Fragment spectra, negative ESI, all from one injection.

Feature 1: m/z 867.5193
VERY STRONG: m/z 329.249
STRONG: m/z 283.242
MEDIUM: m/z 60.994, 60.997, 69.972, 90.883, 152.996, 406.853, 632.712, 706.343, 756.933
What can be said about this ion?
Ion formula probably C50H76O10P-. It comes off at 7.4 min.

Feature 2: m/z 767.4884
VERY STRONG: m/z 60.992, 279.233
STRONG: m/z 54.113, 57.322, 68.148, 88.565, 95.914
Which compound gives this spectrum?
Ion formula probably C42H72O10P-. Some main peaks are unassigned, so the spectrum may be mixed. It comes off at 7.5 min.

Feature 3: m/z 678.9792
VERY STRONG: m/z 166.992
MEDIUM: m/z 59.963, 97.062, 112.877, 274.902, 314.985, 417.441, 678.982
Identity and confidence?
Reads as inorganic or metal-containing ion. A better scan would help confirm this. It comes off at 7.4 min.

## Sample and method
Organism or sample type: Mus musculus
Acquired on: Thermo Q Exactive HF-X Orbitrap
Genotype: wild type
Material: liver
Strain: C57BL/6J
Extract: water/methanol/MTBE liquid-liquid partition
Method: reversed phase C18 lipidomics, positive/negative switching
Sample: chromatography: Reversed phase; Acquity BEH C18 (100 x 2.1mm, 1.7um)
Study: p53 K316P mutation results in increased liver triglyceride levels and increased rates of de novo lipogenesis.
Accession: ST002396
